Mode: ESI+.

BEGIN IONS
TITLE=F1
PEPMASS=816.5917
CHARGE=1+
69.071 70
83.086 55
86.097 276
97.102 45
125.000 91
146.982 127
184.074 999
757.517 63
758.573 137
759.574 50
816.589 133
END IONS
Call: Tentative composition C46H84NNaO7P+. Class: Glycerophospholipids. (p = 0.57). tR 12.8 min.
Peaks: m/z 816.589 precursor; m/z 757.517 C43H75NaO7P+; m/z 146.982 C2H5NaO4P+; m/z 97.102 C7H13+; m/z 86.097 C5H12N+; m/z 83.086 C6H11+; m/z 69.071 C5H9+

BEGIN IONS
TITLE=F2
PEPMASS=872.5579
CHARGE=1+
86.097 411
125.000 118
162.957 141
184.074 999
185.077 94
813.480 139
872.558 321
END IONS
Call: Likely the lipid PC 40:6 (C48H84NO8P, [M+K]+). This ion alone may not settle the call. (p = 0.86). tR 12.8 min.
Peaks: m/z 872.558 precursor; m/z 162.957 C2H5KO4P+; m/z 86.097 C5H12N+

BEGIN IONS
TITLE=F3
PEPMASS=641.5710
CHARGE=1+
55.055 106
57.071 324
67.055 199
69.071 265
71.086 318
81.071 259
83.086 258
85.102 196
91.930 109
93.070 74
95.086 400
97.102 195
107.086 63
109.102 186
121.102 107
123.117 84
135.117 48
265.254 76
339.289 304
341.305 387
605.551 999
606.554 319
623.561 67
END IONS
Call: Tentative composition C39H77O6+. tR 12.8 min.
Peaks: m/z 623.561 C39H75O5+; m/z 605.551 C39H73O4+; m/z 341.305 C21H41O3+; m/z 339.289 C21H39O3+; m/z 265.254 C18H33O+; m/z 135.117 C10H15+; m/z 123.117 C9H15+; m/z 121.102 C9H13+; m/z 109.102 C8H13+; m/z 107.086 C8H11+; m/z 97.102 C7H13+; m/z 95.086 C7H11+; m/z 93.070 C7H9+; m/z 85.102 C6H13+; m/z 83.086 C6H11+; m/z 81.071 C6H9+; m/z 71.086 C5H11+; m/z 69.071 C5H9+; m/z 67.055 C5H7+; m/z 57.071 C4H9+; m/z 55.055 C4H7+

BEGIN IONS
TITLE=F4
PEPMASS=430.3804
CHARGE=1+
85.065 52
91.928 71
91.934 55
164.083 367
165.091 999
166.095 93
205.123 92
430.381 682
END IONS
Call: Candidate ion formulas, none certain: C27H48N3O+ 0.53; C25H53NO2P+ 0.12. The first would be C27H47N3O as [M+H]+. If C27H48N3O+: fragments: 164.083 C8H10N3O+, 85.065 C5H9O+. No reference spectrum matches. tR 12.8 min.

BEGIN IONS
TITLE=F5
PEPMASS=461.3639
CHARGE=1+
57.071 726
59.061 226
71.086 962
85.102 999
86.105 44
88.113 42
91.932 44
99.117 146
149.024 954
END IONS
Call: [M+H]+ of C29H48O4; a weak lead is CC(C)CCCCCCCCOC(=O)c1ccccc1C(=O)OCCCCCCCC(C)C or something close to it. Class: Benzene and substituted derivatives. (p = 0.51). tR 12.8 min.
Peaks: m/z 149.024 C8H5O3+; m/z 99.117 C7H15+; m/z 85.102 C6H13+; m/z 71.086 C5H11+; m/z 57.071 C4H9+
Possible structures for C29H48O4 [M+H]+ (probability): CC(C)CCCCCCCCOC(=O)c1ccccc1C(=O)OCCCCCCCC(C)C (11%); 1-O-decyl 2-O-undecyl benzene-1,2-dicarboxylate, CCCCCCCCCCCOC(=O)c1ccccc1C(=O)OCCCCCCCCCC (8%); CC(C)CCCCCCCCCCOC(=O)c1ccccc1C(=O)OCCCCCC(C)C (5%); 1-O-decyl 2-O-(9-methyldecyl) benzene-1,2-dicarboxylate, CCCCCCCCCCOC(=O)c1ccccc1C(=O)OCCCCCCCCC(C)C (4%); 2-O-(8-methylnonyl) 1-O-undecyl benzene-1,2-dicarboxylate, CCCCCCCCCCCOC(=O)c1ccccc1C(=O)OCCCCCCCC(C)C (3%); other (69%)

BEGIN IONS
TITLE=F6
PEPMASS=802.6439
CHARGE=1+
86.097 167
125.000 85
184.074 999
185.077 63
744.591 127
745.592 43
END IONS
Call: A weak lead: SM 39:3;O3, C44H85N2O7P, [M+NH4]+. (p = 0.61). tR 12.8 min.
Peaks: m/z 744.591 C42H83NO7P+; m/z 86.097 C5H12N+

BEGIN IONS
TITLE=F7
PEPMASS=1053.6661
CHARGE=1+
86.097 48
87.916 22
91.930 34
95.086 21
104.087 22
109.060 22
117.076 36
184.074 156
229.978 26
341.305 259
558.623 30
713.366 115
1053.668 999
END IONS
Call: By mass alone: 95.086 C7H11+, 86.097 C5H12N+. Formula: undetermined. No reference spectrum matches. tR 12.8 min.

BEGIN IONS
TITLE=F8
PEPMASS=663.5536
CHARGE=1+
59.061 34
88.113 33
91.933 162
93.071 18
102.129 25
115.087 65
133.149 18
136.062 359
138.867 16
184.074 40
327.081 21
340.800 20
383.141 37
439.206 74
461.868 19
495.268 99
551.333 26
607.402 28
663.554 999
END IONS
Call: By mass alone: 115.087 C5H11N2O+, 102.129 C6H16N+, 93.071 C7H9+, 88.113 C5H14N+, 59.061 C2H7N2+. Formula: undetermined. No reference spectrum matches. tR 12.8 min.

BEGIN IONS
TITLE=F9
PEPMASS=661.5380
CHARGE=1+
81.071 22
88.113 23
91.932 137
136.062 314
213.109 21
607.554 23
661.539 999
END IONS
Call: Tentative composition C39H74NaO6+. A better scan would help confirm this. tR 12.8 min.

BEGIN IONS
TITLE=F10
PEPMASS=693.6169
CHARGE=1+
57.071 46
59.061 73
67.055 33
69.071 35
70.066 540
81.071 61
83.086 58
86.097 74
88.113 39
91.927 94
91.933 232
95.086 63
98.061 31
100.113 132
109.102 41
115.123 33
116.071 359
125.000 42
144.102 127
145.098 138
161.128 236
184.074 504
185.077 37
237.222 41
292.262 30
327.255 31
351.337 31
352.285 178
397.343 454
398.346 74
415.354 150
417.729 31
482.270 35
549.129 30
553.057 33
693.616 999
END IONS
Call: By mass alone: 116.071 C5H10NO2+, 115.123 C6H15N2+, 109.102 C8H13+, 100.113 C6H14N+, 95.086 C7H11+, 88.113 C5H14N+, 86.097 C5H12N+, 83.086 C6H11+, 81.071 C6H9+, 70.066 C4H8N+, 69.071 C5H9+, 67.055 C5H7+, 59.061 C2H7N2+, 57.071 C4H9+. Commonly read as 70.066 (proline immonium), though other structures fit. Formula: undetermined. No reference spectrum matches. tR 12.8 min.

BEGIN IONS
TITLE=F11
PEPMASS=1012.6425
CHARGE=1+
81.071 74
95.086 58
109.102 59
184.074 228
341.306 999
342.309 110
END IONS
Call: By mass alone: 109.102 C8H13+, 95.086 C7H11+, 81.071 C6H9+. Formula: undetermined. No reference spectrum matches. tR 12.8 min.

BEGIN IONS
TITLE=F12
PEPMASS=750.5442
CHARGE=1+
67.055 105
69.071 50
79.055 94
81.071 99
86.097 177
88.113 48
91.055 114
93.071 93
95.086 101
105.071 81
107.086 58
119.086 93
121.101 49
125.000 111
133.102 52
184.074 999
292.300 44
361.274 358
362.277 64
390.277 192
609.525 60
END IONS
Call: Tentative composition C43H77NO7P+. Class: Glycerophospholipids. (p = 0.87). tR 12.8 min.
Peaks: m/z 390.277 C20H41NO4P+; m/z 361.274 C23H37O3+; m/z 292.300 C20H38N+; m/z 133.102 C10H13+; m/z 125.000 C2H6O4P+; m/z 121.101 C9H13+; m/z 119.086 C9H11+; m/z 107.086 C8H11+; m/z 105.071 C8H9+; m/z 95.086 C7H11+; m/z 93.071 C7H9+; m/z 91.055 C7H7+; m/z 88.113 C5H14N+; m/z 86.097 C5H12N+; m/z 81.071 C6H9+; m/z 79.055 C6H7+; m/z 69.071 C5H9+; m/z 67.055 C5H7+

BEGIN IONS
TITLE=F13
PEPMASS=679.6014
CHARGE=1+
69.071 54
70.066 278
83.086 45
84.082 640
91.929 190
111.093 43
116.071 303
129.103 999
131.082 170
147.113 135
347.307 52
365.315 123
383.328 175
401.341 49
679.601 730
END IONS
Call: Tentative composition C41H79N2O5+. Class: Carboxylic acids and derivatives. A better scan would help confirm this. (p = 0.72). tR 12.9 min.
Peaks: m/z 679.601 precursor; m/z 401.341 C22H45N2O4+; m/z 383.328 C22H43N2O3+; m/z 365.315 C22H41N2O2+; m/z 347.307 C22H39N2O+; m/z 147.113 C6H15N2O2+; m/z 131.082 C5H11N2O2+; m/z 129.103 C6H13N2O+; m/z 116.071 C5H10NO2+; m/z 111.093 C6H11N2+; m/z 84.082 C5H10N+; m/z 83.086 C6H11+; m/z 70.066 C4H8N+; m/z 69.071 C5H9+
Possible structures for C41H78N2O5 [M+H]+ (probability): CCCCCCCCCC=CCCCCCCCC(=O)OC(CCCCCCCC)CCCCCCCC(=O)NC(CCCN)C(=O)O (8%); CCCCCCCCC=CCCCCCCCC(=O)OC(CCCCCCCCCCCCCCC)CC(=O)NC(CCCN)C(=O)O (in silico) (4%); other (88%)

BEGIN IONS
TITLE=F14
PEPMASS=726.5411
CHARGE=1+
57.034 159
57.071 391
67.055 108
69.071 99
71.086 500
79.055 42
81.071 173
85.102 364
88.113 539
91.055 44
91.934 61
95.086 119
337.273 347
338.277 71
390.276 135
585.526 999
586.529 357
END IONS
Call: Likely the lipid PE O-36:4 (C41H76NO7P, [M+H]+). (p = 0.87). tR 12.9 min.
Peaks: m/z 585.526 C39H69O3+; m/z 390.276 C20H41NO4P+; m/z 337.273 C21H37O3+; m/z 95.086 C7H11+; m/z 91.055 C7H7+; m/z 88.113 C5H14N+; m/z 85.102 C6H13+; m/z 81.071 C6H9+; m/z 79.055 C6H7+; m/z 71.086 C5H11+; m/z 69.071 C5H9+; m/z 67.055 C5H7+; m/z 57.071 C4H9+; m/z 57.034 C3H5O+

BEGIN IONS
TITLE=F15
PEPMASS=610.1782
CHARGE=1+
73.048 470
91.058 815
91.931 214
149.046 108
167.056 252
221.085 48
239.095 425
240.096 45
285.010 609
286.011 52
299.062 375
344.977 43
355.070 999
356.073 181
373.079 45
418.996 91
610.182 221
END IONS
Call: Reads as siloxane background ion. (p = 0.95). tR 12.9 min.

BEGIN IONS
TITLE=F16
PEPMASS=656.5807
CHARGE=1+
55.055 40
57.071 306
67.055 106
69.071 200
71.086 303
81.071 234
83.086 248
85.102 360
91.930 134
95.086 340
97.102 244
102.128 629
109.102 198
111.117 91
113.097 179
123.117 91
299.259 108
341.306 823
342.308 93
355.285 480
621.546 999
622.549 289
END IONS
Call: Tentative composition C39H78NO6+. (p = 0.77). tR 12.9 min.
Peaks: m/z 621.546 C39H73O5+; m/z 355.285 C21H39O4+; m/z 341.306 C21H41O3+; m/z 299.259 C18H35O3+; m/z 123.117 C9H15+; m/z 113.097 C7H13O+; m/z 111.117 C8H15+; m/z 109.102 C8H13+; m/z 97.102 C7H13+; m/z 95.086 C7H11+; m/z 85.102 C6H13+; m/z 83.086 C6H11+; m/z 81.071 C6H9+; m/z 71.086 C5H11+; m/z 69.071 C5H9+; m/z 67.055 C5H7+; m/z 57.071 C4H9+; m/z 55.055 C4H7+

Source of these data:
Sample origin: Homo sapiens
Mass spectrometer: Q-Exactive
Preparation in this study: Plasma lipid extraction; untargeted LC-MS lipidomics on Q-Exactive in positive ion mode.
Method: positive mode LC-MS, Q-Exactive
Clinical group: early-stage lung cancer
Material: plasma
Dataset: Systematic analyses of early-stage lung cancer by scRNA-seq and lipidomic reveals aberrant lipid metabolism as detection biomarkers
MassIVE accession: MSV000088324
